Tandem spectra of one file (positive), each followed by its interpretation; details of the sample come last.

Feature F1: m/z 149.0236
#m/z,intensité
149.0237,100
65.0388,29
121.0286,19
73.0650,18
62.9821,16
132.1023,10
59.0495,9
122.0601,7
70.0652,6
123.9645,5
Neutral losses: CO to 121.0286. Small ions: 70.0652 C4H8N+. Often a marker: 70.0652 (proline immonium); isomers are possible. The spectrum may be mixed. tR 16 s. Collision energy 53.

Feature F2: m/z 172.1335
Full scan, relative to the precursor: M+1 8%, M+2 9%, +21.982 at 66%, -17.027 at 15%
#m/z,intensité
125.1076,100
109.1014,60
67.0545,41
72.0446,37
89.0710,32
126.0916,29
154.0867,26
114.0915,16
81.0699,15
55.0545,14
The ion is C9H18NO2+. (p = 0.99). tR 16 s. Collision energy 53.
Peak formulas, by exact mass: 55.0545: C4H7+; 67.0545: C5H7+; 72.0446: C3H6NO+; 81.0699: C6H9+ loss of C3H9NO2; 109.1014: C8H13+ loss of CH5NO2; 114.0915: C6H12NO+ loss of C3H6O; 126.0916: C7H12NO+ loss of C2H6O

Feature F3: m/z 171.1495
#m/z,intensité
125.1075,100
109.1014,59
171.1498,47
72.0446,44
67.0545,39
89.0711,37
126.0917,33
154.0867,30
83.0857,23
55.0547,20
C9H19N2O+; most likely C9H18N2O as [M+H]+. No structure assigned. (p = 0.71) The spectrum may be mixed. tR 18 s. Collision energy 53.
Peak formulas, by exact mass: 55.0547: C4H7+; 67.0545: C5H7+; 72.0446: C3H6NO+ loss of C6H13N; 83.0857: C6H11+ loss of C3H8N2O; 89.0711: C3H9N2O+ loss of C6H10; 109.1014: C8H13+ loss of CH6N2O; 125.1075: C7H13N2+ loss of C2H6O; 126.0917: C7H12NO+ loss of C2H7N; 171.1498: C9H19N2O+ (precursor)

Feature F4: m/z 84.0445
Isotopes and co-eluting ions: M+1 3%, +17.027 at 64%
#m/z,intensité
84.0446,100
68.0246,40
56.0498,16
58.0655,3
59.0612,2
Ion formula probably C4H6NO+. tR 18 s. Collision energy 53.

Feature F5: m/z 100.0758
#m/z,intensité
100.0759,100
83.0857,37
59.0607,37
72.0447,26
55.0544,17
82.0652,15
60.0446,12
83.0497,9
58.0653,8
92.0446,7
C5H10NO+; most likely C5H9NO as [M+H]+. No structure assigned. (p = 0.80) The spectrum may be mixed. tR 18 s. Collision energy 53.
Peak formulas, by exact mass: 55.0544: C4H7+ loss of CH3NO; 58.0653: C3H8N+ loss of C2H2O; 60.0446: C2H6NO+ loss of C3H4; 72.0447: C3H6NO+ loss of C2H4; 82.0652: C5H8N+ loss of H2O; 83.0497: C5H7O+ loss of NH3; 100.0759: C5H10NO+ (precursor)

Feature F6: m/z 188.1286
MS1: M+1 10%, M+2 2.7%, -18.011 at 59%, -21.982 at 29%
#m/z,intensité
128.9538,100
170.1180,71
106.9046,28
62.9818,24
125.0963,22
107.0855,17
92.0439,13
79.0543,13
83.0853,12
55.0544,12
The ion is C9H18NO3+. (p = 0.99). tR 18 s. Collision energy 53.
Peak formulas, by exact mass: 55.0544: C4H7+; 79.0543: C6H7+; 83.0853: C6H11+; 107.0855: C8H11+ loss of CH7NO3; 125.0963: C8H13O+ loss of CH5NO2; 170.1180: C9H16NO2+ loss of H2O
Possible structures for C9H17NO3 [M+H]+ (probability): 9-amino-9-oxononanoic acid, NC(=O)CCCCCCCC(=O)O (11%); none of these (89%)

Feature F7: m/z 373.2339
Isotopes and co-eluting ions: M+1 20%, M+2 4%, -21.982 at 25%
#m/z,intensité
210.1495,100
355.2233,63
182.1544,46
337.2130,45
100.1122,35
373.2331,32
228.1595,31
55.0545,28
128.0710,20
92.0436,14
Tentatively O=C(O)CCCCC(=O)NCCCCCCNC(=O)CCCCC(=O)O or a related isomer (C18H32N2O6, [M+H]+). (p = 0.52). tR 20 s. Collision energy 53.
Peak formulas, by exact mass: 55.0545: C4H7+; 100.1122: C6H14N+; 128.0710: C6H10NO2+; 182.1544: C11H20NO+; 210.1495: C12H20NO2+; 228.1595: C12H22NO3+; 337.2130: C18H29N2O4+ loss of 2 H2O; 355.2233: C18H31N2O5+ loss of H2O; 373.2331: C18H33N2O6+ (precursor)
Possible structures for C18H32N2O6 [M+H]+ (probability): O=C(O)CCCCC(=O)NCCCCCCNC(=O)CCCCC(=O)O (44%); none of these (56%)

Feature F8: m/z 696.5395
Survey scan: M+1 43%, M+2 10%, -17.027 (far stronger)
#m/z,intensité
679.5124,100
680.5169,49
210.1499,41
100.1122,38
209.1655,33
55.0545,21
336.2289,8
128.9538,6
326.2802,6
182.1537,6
Tentatively O=C1CCCCC(=O)NCCCCCCNC(=O)CCCCC(=O)NCCCCCCNC(=O)CCCCC(=O)NCCCCCCN1 or a related isomer (C36H66N6O6, [M+NH4]+). (p = 0.51). tR 21 s. Collision energy 53.
Peak formulas, by exact mass: 55.0545: C4H7+; 100.1122: C6H14N+; 182.1537: C11H20NO+; 209.1655: C12H21N2O+; 210.1499: C12H20NO2+; 326.2802: C18H36N3O2+; 336.2289: C18H30N3O3+; 679.5124: C36H67N6O6+ loss of NH3
Possible structures for C36H66N6O6 [M+NH4]+ (probability): O=C1CCCCC(=O)NCCCCCCNC(=O)CCCCC(=O)NCCCCCCNC(=O)CCCCC(=O)NCCCCCCN1 (36%); none of these (64%)

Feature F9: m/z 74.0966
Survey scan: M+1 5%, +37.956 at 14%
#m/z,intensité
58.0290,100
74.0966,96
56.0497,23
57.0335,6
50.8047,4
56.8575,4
Ion formula probably C4H12N+. tR 21 s. Collision energy 53.

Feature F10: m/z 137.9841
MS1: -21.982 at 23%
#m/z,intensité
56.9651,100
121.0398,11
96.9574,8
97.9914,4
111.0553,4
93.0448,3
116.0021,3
Likely inorganic or metal-containing ion. (p = 0.80). tR 22 s. Collision energy 53.

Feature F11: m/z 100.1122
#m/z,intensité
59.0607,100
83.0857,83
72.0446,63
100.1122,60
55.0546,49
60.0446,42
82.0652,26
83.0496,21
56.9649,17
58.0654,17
The ion is C6H14N+. Possibly formed in the source. The spectrum may be mixed. tR 22 s. Collision energy 53.

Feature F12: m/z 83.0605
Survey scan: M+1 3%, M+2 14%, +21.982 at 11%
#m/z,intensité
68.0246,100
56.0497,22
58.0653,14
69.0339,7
C4H7N2+; most likely C4H6N2 as [M+H]+. No structure assigned. Some main peaks are unassigned, so the spectrum may be mixed. tR 27 s. Collision energy 53.

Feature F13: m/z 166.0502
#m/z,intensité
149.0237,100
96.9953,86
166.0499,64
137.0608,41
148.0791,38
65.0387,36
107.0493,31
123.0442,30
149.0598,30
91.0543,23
C8H8NO3+; most likely C8H7NO3 as [M+H]+. No structure assigned. The spectrum may be mixed. tR 27 s. Collision energy 53.

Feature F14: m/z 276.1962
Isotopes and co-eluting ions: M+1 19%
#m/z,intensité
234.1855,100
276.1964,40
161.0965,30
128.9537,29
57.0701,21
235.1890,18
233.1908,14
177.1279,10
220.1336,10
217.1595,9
C17H26NO2+; most likely C17H25NO2 as [M+H]+. No structure assigned. (p = 0.79). tR 33 s. Collision energy 53.
Peak formulas, by exact mass: 57.0701: C4H9+; 161.0965: C11H13O+; 177.1279: C12H17O+ loss of C5H9NO; 217.1595: C15H21O+ loss of C2H5NO; 220.1336: C13H18NO2+ loss of C4H8; 233.1908: C16H25O+ loss of HNCO; 234.1855: C15H24NO+ loss of C2H2O; 276.1964: C17H26NO2+ (precursor)

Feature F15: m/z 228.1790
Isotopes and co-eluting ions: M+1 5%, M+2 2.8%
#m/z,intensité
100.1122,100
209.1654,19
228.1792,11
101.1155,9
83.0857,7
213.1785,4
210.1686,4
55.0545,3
Tentatively 1,8-diazacyclotetradecane-2,7-dione, O=C1CCCCC(=O)NCCCCCCN1 (C12H22N2O2, [M+H]+). The selected precursor is its M+1 isotope peak. (p = 0.59). tR 33 s. Collision energy 53.

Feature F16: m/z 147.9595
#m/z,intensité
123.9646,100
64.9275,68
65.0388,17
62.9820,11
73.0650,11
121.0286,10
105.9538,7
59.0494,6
Unknown. tR 41 s. Collision energy 53.

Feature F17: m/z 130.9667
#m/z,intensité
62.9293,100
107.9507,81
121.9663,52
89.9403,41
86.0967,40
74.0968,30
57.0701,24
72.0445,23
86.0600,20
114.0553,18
Reads as copper adduct ion (CuC3H4N2+). (p = 0.96) The spectrum may be mixed. tR 44 s. Collision energy 53.

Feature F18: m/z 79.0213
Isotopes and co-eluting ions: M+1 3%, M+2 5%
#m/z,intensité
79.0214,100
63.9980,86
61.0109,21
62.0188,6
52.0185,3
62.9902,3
Likely Dimethyl sulfoxide, C[S+](C)[O-] or a close isomer (C2H6OS, [M+H]+). (p = 0.78). tR 46 s. Collision energy 53.
Peak formulas, by exact mass: 61.0109: C2H5S+ loss of H2O; 79.0214: C2H7OS+ (precursor)
Possible structures for C2H6OS [M+H]+ (probability): Dimethyl sulfoxide, C[S+](C)[O-] (39%); none of these (61%)

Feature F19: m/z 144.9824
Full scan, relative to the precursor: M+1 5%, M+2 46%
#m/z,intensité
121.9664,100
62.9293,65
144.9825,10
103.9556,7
Likely inorganic or metal-containing ion. (p = 0.80). tR 46 s. Collision energy 53.

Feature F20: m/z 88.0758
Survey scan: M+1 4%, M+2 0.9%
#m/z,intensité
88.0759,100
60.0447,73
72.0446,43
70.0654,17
Ion formula probably C4H10NO+. This spectrum alone may not be enough to confirm it. (p = 0.64). tR 46 s. Collision energy 53.
Peak formulas, by exact mass: 60.0447: C2H6NO+ loss of C2H4; 70.0654: C4H8N+ loss of H2O; 72.0446: C3H6NO+ loss of CH4; 88.0759: C4H10NO+ (precursor)
Possible structures for C4H9NO [M+H]+ (probability): Butyramide, CCCC(N)=O (10%); Dimethylacetamide, CC(=O)N(C)C (8%); Isobutyramide, CC(C)C(N)=O (3%); 3-aminobut-3-en-1-ol, C=C(N)CCO (3%); none of these (76%)

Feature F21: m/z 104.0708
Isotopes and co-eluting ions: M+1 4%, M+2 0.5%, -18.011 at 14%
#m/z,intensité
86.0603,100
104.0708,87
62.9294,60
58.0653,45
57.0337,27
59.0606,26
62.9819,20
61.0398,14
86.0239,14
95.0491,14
C4H10NO2+; most likely C4H9NO2 as [M+H]+. No structure assigned. tR 46 s. Collision energy 53.

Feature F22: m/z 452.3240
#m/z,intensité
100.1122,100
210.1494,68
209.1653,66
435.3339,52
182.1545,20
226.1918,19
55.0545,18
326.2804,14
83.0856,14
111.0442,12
Small ions: 111.0442 C6H7O2+, 100.1122 C6H14N+, 83.0856 C6H11+, 55.0545 C4H7+. tR 48 s. Collision energy 53.

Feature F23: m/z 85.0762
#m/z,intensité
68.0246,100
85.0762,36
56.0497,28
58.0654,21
C4H9N2+; most likely C4H8N2 as [M+H]+. No structure assigned. The spectrum may be mixed. tR 49 s. Collision energy 53.

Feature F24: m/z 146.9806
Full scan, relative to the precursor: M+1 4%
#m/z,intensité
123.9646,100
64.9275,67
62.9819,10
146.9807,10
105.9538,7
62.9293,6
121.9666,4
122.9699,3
Likely inorganic or metal-containing ion. (p = 0.80). tR 50 s. Collision energy 53.

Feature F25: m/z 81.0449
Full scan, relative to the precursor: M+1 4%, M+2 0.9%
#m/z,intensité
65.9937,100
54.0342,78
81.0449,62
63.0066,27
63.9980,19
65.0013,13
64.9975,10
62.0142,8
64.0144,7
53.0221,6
C4H5N2+; most likely C4H4N2 as [M+H]+. No structure assigned. tR 50 s. Collision energy 53.

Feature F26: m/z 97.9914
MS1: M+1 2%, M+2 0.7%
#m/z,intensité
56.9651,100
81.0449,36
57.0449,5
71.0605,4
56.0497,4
Not annotated. tR 52 s. Collision energy 53.

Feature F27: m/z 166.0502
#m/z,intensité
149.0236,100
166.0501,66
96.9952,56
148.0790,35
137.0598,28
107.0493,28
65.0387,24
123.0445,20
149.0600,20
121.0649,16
C8H8NO3+; most likely C8H7NO3 as [M+H]+. No structure assigned. The spectrum may be mixed. tR 53 s. Collision energy 53.

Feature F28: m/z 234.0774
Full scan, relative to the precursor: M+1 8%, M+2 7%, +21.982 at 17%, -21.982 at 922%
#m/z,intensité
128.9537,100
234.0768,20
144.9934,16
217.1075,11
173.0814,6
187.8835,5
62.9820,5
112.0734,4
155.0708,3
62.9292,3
Ion formula probably C7H17NNaO4S+. Some main peaks are unassigned, so the spectrum may be mixed. tR 53 s. Collision energy 53.

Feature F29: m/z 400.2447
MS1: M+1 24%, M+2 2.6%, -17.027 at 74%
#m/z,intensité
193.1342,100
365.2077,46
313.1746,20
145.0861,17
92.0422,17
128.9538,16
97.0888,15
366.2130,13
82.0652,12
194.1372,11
C19H34N3O6+; most likely C19H30N2O6 as [M+NH4]+. No structure assigned. (p = 0.84). tR 56 s. Collision energy 53.
Peak formulas, by exact mass: 82.0652: C5H8N+; 145.0861: C7H13O3+; 193.1342: C11H17N2O+; 365.2077: C19H29N2O5+ loss of H2O + NH3

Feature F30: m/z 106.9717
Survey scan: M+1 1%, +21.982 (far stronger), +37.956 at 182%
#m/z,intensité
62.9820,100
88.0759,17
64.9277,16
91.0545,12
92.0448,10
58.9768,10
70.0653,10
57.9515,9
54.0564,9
Neutral losses: CO2 to 62.9820. tR 57 s. Collision energy 53.

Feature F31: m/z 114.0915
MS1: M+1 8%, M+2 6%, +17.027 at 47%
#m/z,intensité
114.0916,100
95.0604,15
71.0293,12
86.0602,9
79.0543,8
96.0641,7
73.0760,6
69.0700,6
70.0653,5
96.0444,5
The ion is C6H12NO+. tR 57 s. Collision energy 53.

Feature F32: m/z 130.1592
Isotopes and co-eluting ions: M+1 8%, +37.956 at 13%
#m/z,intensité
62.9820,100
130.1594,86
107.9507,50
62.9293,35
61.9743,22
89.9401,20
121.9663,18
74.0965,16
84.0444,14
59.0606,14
Ion formula probably C8H20N+. tR 58 s. Collision energy 53.

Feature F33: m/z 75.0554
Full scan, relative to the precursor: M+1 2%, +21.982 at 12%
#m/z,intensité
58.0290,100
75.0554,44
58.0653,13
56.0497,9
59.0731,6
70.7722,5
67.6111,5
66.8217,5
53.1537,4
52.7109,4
C2H7N2O+; most likely C2H6N2O as [M+H]+. No structure assigned. (p = 0.80). tR 58 s. Collision energy 53.
Peak formulas, by exact mass: 58.0290: C2H4NO+ loss of NH3; 75.0554: C2H7N2O+ (precursor)
Possible structures for C2H6N2O [M+H]+ (probability): Acethydrazide, CC(=O)NN (16%); Glycinamide, NCC(N)=O (5%); Methylurea, CNC(N)=O (4%); none of these (75%)

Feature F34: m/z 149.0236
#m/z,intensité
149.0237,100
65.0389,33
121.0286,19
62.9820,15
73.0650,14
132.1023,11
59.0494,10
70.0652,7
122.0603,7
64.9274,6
Neutral losses: CO to 121.0286. Small ions: 70.0652 C4H8N+. Often a marker: 70.0652 (proline immonium); isomers are possible. The spectrum may be mixed. tR 60 s. Collision energy 53.

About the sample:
Organism listed for the study: Mus musculus
Acquired on: Thermo Q Exactive Orbitrap
Preparation in this study: Stool homogenized in 50% acetonitrile, extracted with cold methanol containing labelled internal standards; 10 uL injected on HILIC (ZIC-pHILIC) LC-MS, Q Exactive Orbitrap, full scan with polarity switching, 85-1275 m/z; IDEOM processing.
Run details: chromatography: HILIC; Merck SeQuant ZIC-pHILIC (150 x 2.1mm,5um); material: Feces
Title: Human to mouse microbiota transfer model demonstrates disease-modifying effects of the short-chain fatty acid biotherapy modified microbiota
